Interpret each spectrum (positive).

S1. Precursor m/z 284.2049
89.0592: 61 "C4H9O2+ (C8H21NO4 lost)"
133.0851: 54 "C6H13O3+ (C6H17NO3 lost)"
151.0956: 6 "C6H15O4+ (C6H15NO2 lost)"
177.1110: 10
195.1214: 4 "C8H19O5+ (C4H11NO lost)"
239.1475: 100 "C10H23O6+ (C2H7N lost)"
248.1629: 4
266.1735: 7
Result: Tentatively 3,6,9,12,15-Pentaoxaheptadecan-1-ol, CCOCCOCCOCCOCCOCCO (C12H26O6, [M+NH4]+). Class: Organooxygen compounds. Observed at 130 s.
Candidates for C12H26O6 [M+NH4]+, with the chance of each: 3,6,9,12,15-Pentaoxaheptadecan-1-ol, CCOCCOCCOCCOCCOCCO, p=0.55; other, p=0.45

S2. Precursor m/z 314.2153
85.0643: 3
86.0962: 8
87.0436: 100 "C4H7O2+"
89.0592: 17 "C4H9O2+"
101.0593: 4
103.0385: 15 "C4H7O3+"
114.0909: 4
131.0695: 25 "C6H11O3+ (C7H21NO4 lost)"
133.0850: 9 "C6H13O3+ (C7H19NO4 lost)"
151.0957: 11 "C6H15O4+ (C7H17NO3 lost)"
163.0959: 10 "C7H15O4+ (C6H17NO3 lost)"
191.0908: 4
195.1214: 6 "C8H19O5+ (C5H13NO2 lost)"
201.1229: 5
207.1212: 9
219.1216: 43 "C10H19O5+ (C3H13NO2 lost)"
237.1315: 23 "C10H21O6+ (C3H11NO lost)"
Result: Tentative composition C13H32NO7+. This spectrum alone may not be enough to confirm it. Observed at 150 s.
Candidates for C13H28O7 [M+NH4]+, with the chance of each: hexaethylene glycol monomethyl ether, COCCOCCOCCOCCOCCOCCO, p=0.21; OCCCOCCOCCOCCOCCOCCO, p=0.04; other, p=0.75

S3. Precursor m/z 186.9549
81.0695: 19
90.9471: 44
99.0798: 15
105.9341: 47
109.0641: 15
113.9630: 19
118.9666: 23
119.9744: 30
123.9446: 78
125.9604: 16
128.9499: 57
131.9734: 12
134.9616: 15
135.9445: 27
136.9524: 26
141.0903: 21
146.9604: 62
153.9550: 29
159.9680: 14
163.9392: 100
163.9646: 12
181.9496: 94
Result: Reads as inorganic or metal-containing ion. Observed at 133 s.

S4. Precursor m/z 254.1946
84.0809: 3
84.9595: 3
86.0964: 7
87.0438: 14 "C4H7O2+ (C7H21NO3 lost)"
89.0592: 44 "C4H9O2+ (C7H19NO3 lost)"
96.0440: 3
103.0748: 36 "C5H11O2+ (C6H17NO3 lost)"
120.0805: 5
133.0852: 23 "C6H13O3+ (C5H15NO2 lost)"
147.1011: 6
151.0955: 65 "C6H15O4+ (C5H13NO lost)"
154.1223: 6 "C9H16NO+ (C2H12O4 lost)"
166.0858: 5
195.0201: 11
209.1371: 100 "C9H21O5+ (C2H7N lost)"
222.1500: 5
230.9569: 4
231.0530: 6
236.1647: 9
236.1985: 3
254.1940: 9 "C11H28NO5+ (precursor)"
Result: Tentative composition C11H28NO5+. Observed at 157 s.

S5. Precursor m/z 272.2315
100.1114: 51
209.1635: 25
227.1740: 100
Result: Mass differences fit C2H7N to 227.1740. Tentative formulas, best first: C14H30N3O2+ (88% of fragment height). The first would be C14H29N3O2 as [M+H]+. Under C14H30N3O2+: main product ions: 227.1740 C12H23N2O2+, 209.1635 C12H21N2O+, 100.1114 C6H14N+. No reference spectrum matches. Observed at 160 s.

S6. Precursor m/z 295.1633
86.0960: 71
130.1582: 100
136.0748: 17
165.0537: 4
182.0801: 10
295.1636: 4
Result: Composition C15H23N2O4+; not identified further. Observed at 130 s.

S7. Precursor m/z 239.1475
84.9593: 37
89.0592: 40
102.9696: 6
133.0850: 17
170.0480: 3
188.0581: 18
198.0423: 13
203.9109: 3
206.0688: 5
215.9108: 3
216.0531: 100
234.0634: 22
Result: Composition C10H23O6+; not identified further. Possibly formed in the source. Much of the strong signal is not assigned to this ion. Observed at 144 s.

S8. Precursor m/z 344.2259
84.0804: 5
86.0960: 22
87.0435: 100 "C4H7O2+"
88.0385: 4
89.0591: 8 "C4H9O2+"
100.1113: 3
116.0697: 9
129.1011: 3
131.0696: 11 "C6H11O3+"
132.1006: 3
133.0849: 5 "C6H13O3+"
157.0856: 5 "C8H13O3+ (C6H21NO5 lost)"
175.0953: 52 "C8H15O4+ (C6H19NO4 lost)"
185.0907: 12
196.0589: 3
201.1220: 5
213.0864: 5
229.1536: 10
263.1468: 15 "C12H23O6+ (C2H11NO2 lost)"
290.2625: 3
312.2153: 3
326.2198: 4
Result: Composition C14H34NO8+; not identified further. This scan alone may not settle the call. Observed at 148 s.

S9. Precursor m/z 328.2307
89.0592: 81 "C4H9O2+"
133.0850: 64 "C6H13O3+ (C8H21NO4 lost)"
177.1110: 23 "C8H17O4+ (C6H17NO3 lost)"
195.1214: 5 "C8H19O5+ (C6H15NO2 lost)"
215.1377: 6
229.1530: 3
239.1472: 5 "C10H23O6+ (C4H11NO lost)"
283.1733: 100 "C12H27O7+ (C2H7N lost)"
328.2302: 8 "C14H34NO7+ (precursor)"
Result: Tentatively CCOCCOCCOCCOCCOCCOCCO (C14H30O7, [M+NH4]+). Observed at 161 s.
Candidates for C14H30O7 [M+NH4]+, with the chance of each: CCOCCOCCOCCOCCOCCOCCO, p=0.63; other, p=0.37

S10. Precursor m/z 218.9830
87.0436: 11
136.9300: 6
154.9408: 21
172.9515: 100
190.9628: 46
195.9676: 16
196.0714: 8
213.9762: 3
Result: Reads as inorganic or metal-containing ion. Observed at 145 s.

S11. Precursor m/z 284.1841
89.0592: 57
133.0850: 52
151.0955: 5 "C6H15O4+ (C9H11N lost)"
177.1109: 9
195.1214: 4
239.1474: 100
248.1629: 5 "C15H22NO2+ (2 H2O lost)"
266.1734: 8 "C15H24NO3+ (H2O lost)"
284.1830: 27 "C15H26NO4+ (precursor)"
Result: Tentative composition C15H26NO4+. This spectrum alone may not be enough to confirm it. Observed at 134 s.

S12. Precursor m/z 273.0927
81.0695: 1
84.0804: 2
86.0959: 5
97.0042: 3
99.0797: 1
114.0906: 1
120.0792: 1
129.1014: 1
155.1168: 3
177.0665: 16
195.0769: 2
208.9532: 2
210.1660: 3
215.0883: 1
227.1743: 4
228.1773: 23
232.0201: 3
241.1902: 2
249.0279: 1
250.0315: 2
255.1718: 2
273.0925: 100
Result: Low-mass fragments fit 99.0797 C6H11O+, 81.0695 C6H9+. No formula scored well. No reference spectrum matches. Observed at 136 s.

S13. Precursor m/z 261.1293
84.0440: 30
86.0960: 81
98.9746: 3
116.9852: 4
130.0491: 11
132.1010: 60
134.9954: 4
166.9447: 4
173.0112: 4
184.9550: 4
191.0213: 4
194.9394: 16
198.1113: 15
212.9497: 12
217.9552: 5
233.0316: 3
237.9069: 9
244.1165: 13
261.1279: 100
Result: No formula scored well. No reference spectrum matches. Observed at 142 s.

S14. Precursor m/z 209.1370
83.0853: 4
84.9593: 35
85.9630: 6
89.0592: 67 "C4H9O2+ (C5H12O3 lost)"
93.0697: 4 "C7H9+ (C2H12O5 lost)"
95.0853: 5 "C7H11+ (C2H10O5 lost)"
100.1112: 7
102.9695: 11
103.0747: 100 "C5H11O2+ (piece *CCOCCOC)"
107.0852: 4
109.0645: 5 "C7H9O+ (C2H12O4 lost)"
120.9797: 6
125.0957: 4 "C8H13O+ (CH8O4 lost)"
125.9859: 4
133.0851: 22 "C6H13O3+ (C3H8O2 lost)"
135.0798: 4
135.1163: 4
143.9958: 13
144.9994: 7
147.1013: 5 "C7H15O3+ (piece *CCOCCOCCOC)"
168.0103: 13
209.1376: 6 "C9H21O5+ (precursor)"
Result: [M+H]+ of C9H20O5, probably COCCOCCOCCOCCO. Class: Organooxygen compounds. Observed at 158 s.
Candidates for C9H20O5 [M+H]+, with the chance of each: COCCOCCOCCOCCO, p=0.77; other, p=0.23

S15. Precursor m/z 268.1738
75.0438: 8 "C3H7O2+ (C8H19NO4 lost)"
101.0591: 9 "C5H9O2+ (C6H17NO4 lost)"
113.0590: 5 "C6H9O2+ (C5H17NO4 lost)"
117.0538: 100 "C5H9O3+ (C6H17NO3 lost)"
131.0694: 6 "C6H11O3+ (C5H15NO3 lost)"
159.0642: 19
173.0797: 7 "C8H13O4+ (C3H13NO2 lost)"
191.0901: 20 "C8H15O5+ (C3H11NO lost)"
233.1006: 45
Result: Likely formula C11H22O6 ([M+NH4]+, ion C11H26NO6+). Observed at 159 s.

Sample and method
Source given for the study: environmental samples
Acquired on: Q Exactive
Preparation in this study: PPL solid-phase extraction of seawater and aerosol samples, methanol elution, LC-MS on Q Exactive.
This injection: extract: PPL solid-phase extraction, methanol elution; time: bloom 2A
Data set: IIN - MART2018 Sea Spray Aerosol
